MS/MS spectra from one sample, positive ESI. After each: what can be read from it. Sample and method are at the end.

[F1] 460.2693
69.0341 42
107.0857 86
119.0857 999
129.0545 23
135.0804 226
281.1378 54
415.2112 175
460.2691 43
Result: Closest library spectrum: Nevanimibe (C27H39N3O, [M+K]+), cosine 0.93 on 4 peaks; too weak to name it. Ranked ion formulas (unconfirmed): C26H38NO6+, score 0.85. Under C26H38NO6+: assigned ions: 415.2112 C24H31O6+, 135.0804 C9H11O+, 119.0857 C9H11+, 107.0857 C8H11+, 69.0341 C4H5O+. Eluted at 171 s.

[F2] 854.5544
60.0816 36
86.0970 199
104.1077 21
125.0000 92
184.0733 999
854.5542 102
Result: Tentatively the lipid PC 38:6;O3 (C46H80NO11P, [M+H]+). Eluted at 171 s.
Peaks:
- 854.5542 C46H81NO11P+ (precursor)
- 184.0733 C5H15NO4P+
- 125.0000 C2H6O4P+
- 86.0970 C5H12N+

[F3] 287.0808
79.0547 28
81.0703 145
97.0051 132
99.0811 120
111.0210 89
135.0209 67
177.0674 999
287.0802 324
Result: [M+H]+ of C9H20O6P2; a weak lead is CCC1(COP(C)(=O)OC)COP(C)(=O)OC1 or something close to it. Eluted at 174 s.
Peaks:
- 287.0802 C9H21O6P2+ (precursor)
- 177.0674 C7H14O3P+ (loss of C2H7O3P)
- 135.0209 C4H8O3P+ (loss of C5H13O3P)
- 111.0210 C2H8O3P+ (loss of C7H13O3P)
- 99.0811 C6H11O+ (loss of C3H10O5P2)
- 97.0051 CH6O3P+ (loss of C8H15O3P)
- 81.0703 C6H9+
Possible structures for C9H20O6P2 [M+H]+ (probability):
- CCC1(COP(C)(=O)OC)COP(C)(=O)OC1 48%
- not listed 52%

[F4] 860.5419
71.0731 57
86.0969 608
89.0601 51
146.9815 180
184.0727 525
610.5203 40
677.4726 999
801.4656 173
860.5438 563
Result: Probably PC 38:6;O2, C46H80NO10P, as [M+Na]+. Eluted at 176 s.
Peaks:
- 860.5438 C46H80NNaO10P+ (precursor)
- 184.0727 C9H12O4+•
- 146.9815 C2H5NaO4P+
- 86.0969 C5H12N+

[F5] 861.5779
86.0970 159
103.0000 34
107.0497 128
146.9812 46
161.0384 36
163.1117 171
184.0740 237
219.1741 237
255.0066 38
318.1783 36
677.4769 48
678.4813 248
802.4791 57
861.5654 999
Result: Fragments with one fitting formula: 107.0497 C7H7O+, 86.0970 C5H12N+. Eluted at 178 s.

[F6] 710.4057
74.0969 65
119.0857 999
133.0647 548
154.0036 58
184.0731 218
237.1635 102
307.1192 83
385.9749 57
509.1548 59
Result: Ranked ion formulas (unconfirmed): C35H61NNaO12+, score 0.22. Fragments with one fitting formula: 119.0857 C9H11+, 74.0969 C4H12N+. Eluted at 179 s.

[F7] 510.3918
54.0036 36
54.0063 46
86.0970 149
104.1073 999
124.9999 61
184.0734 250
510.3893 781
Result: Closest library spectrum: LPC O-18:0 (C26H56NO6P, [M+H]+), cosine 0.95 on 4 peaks; too weak to name it. Ranked ion formulas (unconfirmed): C26H57NO6P+, score 0.71. If right, neutral C26H56NO6P, [M+H]+. Under C26H57NO6P+: peaks explained: 184.0734 C5H15NO4P+, 124.9999 C2H6O4P+, 104.1073 C5H14NO+, 86.0970 C5H12N+. Eluted at 186 s.

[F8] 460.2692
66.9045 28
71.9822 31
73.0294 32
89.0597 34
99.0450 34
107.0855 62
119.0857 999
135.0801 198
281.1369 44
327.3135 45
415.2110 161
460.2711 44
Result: Fragments with one fitting formula: 119.0857 C9H11+, 107.0855 C8H11+. Eluted at 196 s.

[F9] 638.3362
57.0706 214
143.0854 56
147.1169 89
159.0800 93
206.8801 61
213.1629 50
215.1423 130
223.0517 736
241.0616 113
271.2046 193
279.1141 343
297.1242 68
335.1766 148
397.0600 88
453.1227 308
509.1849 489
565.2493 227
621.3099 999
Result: [M+NH4]+ of C33H50O7P2; best candidate, uncertain: CC(C)(C)c1ccc(OP2OCC3(CO2)COP(=O)(Oc2ccc(C(C)(C)C)cc2C(C)(C)C)OC3)c(C(C)(C)C)c1. Eluted at 200 s.
Peaks:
- 621.3099 C33H51O7P2+ (loss of NH3)
- 565.2493 C29H43O7P2+ (loss of C4H11N)
- 509.1849 C25H35O7P2+ (loss of C8H19N)
- 453.1227 C21H27O7P2+ (loss of C12H27N)
- 397.0600 C17H19O7P2+
- 223.0517 C11H12O3P+
- 159.0800 C11H11O+
- 147.1169 C11H15+
- 143.0854 C11H11+
- 57.0706 C4H9+
Possible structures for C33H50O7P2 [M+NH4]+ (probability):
- CC(C)(C)c1ccc(OP2OCC3(CO2)COP(=O)(Oc2ccc(C(C)(C)C)cc2C(C)(C)C)OC3)c(C(C)(C)C)c1 55%
- not listed 45%

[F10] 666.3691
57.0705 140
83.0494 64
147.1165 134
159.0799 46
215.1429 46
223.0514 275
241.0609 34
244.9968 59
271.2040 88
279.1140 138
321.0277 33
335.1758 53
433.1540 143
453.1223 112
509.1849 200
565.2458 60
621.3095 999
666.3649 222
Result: Fragments with one fitting formula: 147.1165 C11H15+, 83.0494 C5H7O+, 57.0705 C4H9+. Eluted at 204 s.

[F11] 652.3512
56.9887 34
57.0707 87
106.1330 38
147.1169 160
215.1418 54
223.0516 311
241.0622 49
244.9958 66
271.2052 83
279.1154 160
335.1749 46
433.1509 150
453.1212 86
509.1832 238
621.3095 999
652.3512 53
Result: Ranked ion formulas (unconfirmed): C34H54NO9S+, score 0.44. Fragments with one fitting formula: 147.1169 C11H15+, 57.0707 C4H9+. Eluted at 221 s.

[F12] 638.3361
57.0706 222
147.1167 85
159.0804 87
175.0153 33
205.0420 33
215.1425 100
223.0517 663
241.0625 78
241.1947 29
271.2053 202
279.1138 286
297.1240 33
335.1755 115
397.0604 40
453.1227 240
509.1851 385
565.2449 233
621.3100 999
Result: [M+NH4]+ of C33H50O7P2; best candidate, uncertain: CC(C)(C)c1ccc(OP2OCC3(CO2)COP(=O)(Oc2ccc(C(C)(C)C)cc2C(C)(C)C)OC3)c(C(C)(C)C)c1. Eluted at 224 s.
Peaks:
- 621.3100 C33H51O7P2+ (loss of NH3)
- 509.1851 C25H35O7P2+ (loss of C8H19N)
- 453.1227 C21H27O7P2+ (loss of C12H27N)
- 397.0604 C17H19O7P2+
- 335.1755 C12H33O6P2+
- 279.1138 C8H25O6P2+
- 271.2053 C19H27O+
- 241.0625 C11H14O4P+
- 223.0517 C11H12O3P+
- 159.0804 C11H11O+
- 147.1167 C11H15+
- 57.0706 C4H9+
Possible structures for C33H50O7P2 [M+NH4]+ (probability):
- CC(C)(C)c1ccc(OP2OCC3(CO2)COP(=O)(Oc2ccc(C(C)(C)C)cc2C(C)(C)C)OC3)c(C(C)(C)C)c1 55%
- not listed 45%

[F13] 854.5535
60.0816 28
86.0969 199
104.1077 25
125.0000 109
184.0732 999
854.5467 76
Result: Tentatively the lipid PC 38:6;O3 (C46H80NO11P, [M+H]+). Eluted at 225 s.
Peaks:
- 854.5467 C46H81NO11P+ (precursor)
- 184.0732 C5H15NO4P+
- 125.0000 C2H6O4P+
- 86.0969 C5H12N+

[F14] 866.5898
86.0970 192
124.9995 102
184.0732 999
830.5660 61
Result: Tentatively the lipid PC 40:6;O2 (C48H84NO10P, [M+H]+). Eluted at 227 s.
Peaks:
- 184.0732 C5H15NO4P+
- 124.9995 C2H6O4P+
- 86.0970 C5H12N+

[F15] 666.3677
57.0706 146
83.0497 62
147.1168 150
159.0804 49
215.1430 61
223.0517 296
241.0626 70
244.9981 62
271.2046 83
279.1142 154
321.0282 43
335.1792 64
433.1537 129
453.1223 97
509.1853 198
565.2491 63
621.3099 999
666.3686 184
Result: Fragments with one fitting formula: 147.1168 C11H15+, 83.0497 C5H7O+, 57.0706 C4H9+. Eluted at 229 s.

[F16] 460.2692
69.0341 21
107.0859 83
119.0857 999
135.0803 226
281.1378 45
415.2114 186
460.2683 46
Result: Ranked ion formulas (unconfirmed): C26H38NO6+, score 0.86. Under C26H38NO6+: peaks explained: 415.2114 C24H31O6+, 135.0803 C9H11O+, 119.0857 C9H11+, 107.0859 C8H11+. Eluted at 236 s.

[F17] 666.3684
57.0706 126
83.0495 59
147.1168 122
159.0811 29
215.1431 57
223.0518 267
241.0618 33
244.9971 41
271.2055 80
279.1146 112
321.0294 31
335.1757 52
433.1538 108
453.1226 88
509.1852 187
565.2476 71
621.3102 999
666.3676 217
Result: Fragments with one fitting formula: 147.1168 C11H15+, 83.0495 C5H7O+, 57.0706 C4H9+. Eluted at 241 s.

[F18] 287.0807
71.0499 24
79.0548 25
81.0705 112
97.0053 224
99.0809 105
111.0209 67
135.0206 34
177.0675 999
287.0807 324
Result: [M+H]+ of C9H20O6P2; a weak lead is CCC1(COP(C)(=O)OC)COP(C)(=O)OC1 or something close to it. Eluted at 241 s.
Peaks:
- 287.0807 C9H21O6P2+ (precursor)
- 177.0675 C7H14O3P+ (loss of C2H7O3P)
- 111.0209 C2H8O3P+ (loss of C7H13O3P)
- 99.0809 C6H11O+ (loss of C3H10O5P2)
- 97.0053 CH6O3P+ (loss of C8H15O3P)
- 81.0705 C6H9+
Possible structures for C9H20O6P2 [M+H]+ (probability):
- CCC1(COP(C)(=O)OC)COP(C)(=O)OC1 48%
- not listed 52%

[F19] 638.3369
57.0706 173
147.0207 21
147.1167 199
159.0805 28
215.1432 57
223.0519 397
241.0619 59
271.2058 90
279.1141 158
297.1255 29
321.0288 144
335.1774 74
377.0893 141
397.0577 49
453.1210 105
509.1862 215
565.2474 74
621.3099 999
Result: [M+NH4]+ of C33H50O7P2; best candidate, uncertain: CC(C)(C)c1ccc(OP2OCC3(CO2)COP(=O)(Oc2ccc(C(C)(C)C)cc2C(C)(C)C)OC3)c(C(C)(C)C)c1. Eluted at 248 s.
Peaks:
- 621.3099 C33H51O7P2+ (loss of NH3)
- 565.2474 C29H43O7P2+ (loss of C4H11N)
- 509.1862 C25H35O7P2+ (loss of C8H19N)
- 335.1774 C19H28O3P+
- 321.0288 C11H15O7P2+
- 271.2058 C19H27O+
- 223.0519 C11H12O3P+
- 215.1432 C15H19O+
- 147.1167 C11H15+
- 57.0706 C4H9+
Possible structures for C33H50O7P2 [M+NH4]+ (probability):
- CC(C)(C)c1ccc(OP2OCC3(CO2)COP(=O)(Oc2ccc(C(C)(C)C)cc2C(C)(C)C)OC3)c(C(C)(C)C)c1 50%
- CC(C)(C)c1ccc(OP2(=O)OCC3(CO2)COP(=O)(c2ccc(C(C)(C)C)cc2C(C)(C)C)OC3)c(C(C)(C)C)c1 (in silico) 4%
- not listed 46%

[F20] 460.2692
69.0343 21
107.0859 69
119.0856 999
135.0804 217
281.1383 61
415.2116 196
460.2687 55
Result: Ranked ion formulas (unconfirmed): C26H38NO6+, score 0.87. Under C26H38NO6+: main product ions: 415.2116 C24H31O6+, 281.1383 C15H21O5+, 135.0804 C9H11O+, 119.0856 C9H11+, 107.0859 C8H11+. Eluted at 248 s.

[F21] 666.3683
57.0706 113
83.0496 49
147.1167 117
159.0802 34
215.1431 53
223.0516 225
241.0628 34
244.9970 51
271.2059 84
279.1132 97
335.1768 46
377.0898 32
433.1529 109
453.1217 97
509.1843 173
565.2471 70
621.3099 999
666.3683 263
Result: Fragments with one fitting formula: 147.1167 C11H15+, 57.0706 C4H9+. Eluted at 253 s.

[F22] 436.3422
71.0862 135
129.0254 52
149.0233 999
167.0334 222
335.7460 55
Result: C26H46NO4+; most likely C26H42O4 as [M+NH4]+. No structure assigned. Class: Benzene and substituted derivatives. Eluted at 255 s.
Peaks:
- 167.0334 C8H7O4+
- 149.0233 C8H5O3+
- 71.0862 C5H11+
Possible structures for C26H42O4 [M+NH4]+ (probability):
- Dinonyl phthalate, CCCCCCCCCOC(=O)c1ccccc1C(=O)OCCCCCCCCC 11%
- Octyl decyl phthalate, CCCCCCCCCCOC(=O)c1ccccc1C(=O)OCCCCCCCC 5%
- 1-O-heptyl 2-O-undecyl benzene-1,2-dicarboxylate, CCCCCCCCCCCOC(=O)c1ccccc1C(=O)OCCCCCCC 4%
- bis(2-ethylheptyl) benzene-1,2-dicarboxylate, CCCCCC(CC)COC(=O)c1ccccc1C(=O)OCC(CC)CCCCC 3%
- not listed 77%

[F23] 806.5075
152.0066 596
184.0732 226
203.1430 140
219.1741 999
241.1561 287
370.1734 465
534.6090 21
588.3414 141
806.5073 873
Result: [M+Na]+ of C48H69N3O6; best candidate, uncertain: Irganox 3114, CC(C)(C)c1cc(Cn2c(=O)n(Cc3cc(C(C)(C)C)c(O)c(C(C)(C)C)c3)c(=O)n(Cc3cc(C(C)(C)C)c(O)c(C(C)(C)C)c3)c2=O)cc(C(C)(C)C)c1O. Eluted at 256 s.
Peaks:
- 806.5073 C48H69N3NaO6+ (precursor)
- 588.3414 C33H47N3NaO5+
- 370.1734 C18H25N3NaO4+
- 219.1741 C15H23O+
- 203.1430 C14H19O+
- 184.0732 C10H11NNaO+
- 152.0066 C3H3N3NaO3+
Possible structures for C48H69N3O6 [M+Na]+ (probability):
- Irganox 3114, CC(C)(C)c1cc(Cn2c(=O)n(Cc3cc(C(C)(C)C)c(O)c(C(C)(C)C)c3)c(=O)n(Cc3cc(C(C)(C)C)c(O)c(C(C)(C)C)c3)c2=O)cc(C(C)(C)C)c1O 69%
- not listed 31%

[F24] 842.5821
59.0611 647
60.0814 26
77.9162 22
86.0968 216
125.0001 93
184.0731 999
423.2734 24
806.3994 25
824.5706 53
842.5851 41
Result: Fragments with one fitting formula: 86.0968 C5H12N+, 59.0611 C2H7N2+. Eluted at 256 s.

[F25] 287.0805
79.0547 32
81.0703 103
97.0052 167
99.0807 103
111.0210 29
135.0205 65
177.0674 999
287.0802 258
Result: [M+H]+ of C9H20O6P2; a weak lead is CCC1(COP(C)(=O)OC)COP(C)(=O)OC1 or something close to it. Eluted at 256 s.
Peaks:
- 287.0802 C9H21O6P2+ (precursor)
- 177.0674 C7H14O3P+ (loss of C2H7O3P)
- 135.0205 C4H8O3P+ (loss of C5H13O3P)
- 99.0807 C6H11O+ (loss of C3H10O5P2)
- 97.0052 CH6O3P+ (loss of C8H15O3P)
- 81.0703 C6H9+
Possible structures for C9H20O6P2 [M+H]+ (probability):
- CCC1(COP(C)(=O)OC)COP(C)(=O)OC1 48%
- not listed 52%

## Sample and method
Source: Homo sapiens
MS platform: Q-Exactive HF
Treatment: after mindfulness training
Time: after training
Title: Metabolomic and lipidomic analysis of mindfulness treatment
Tags: Metabolomics, lipidomics, LC-MS, mindfulness meditation
Repository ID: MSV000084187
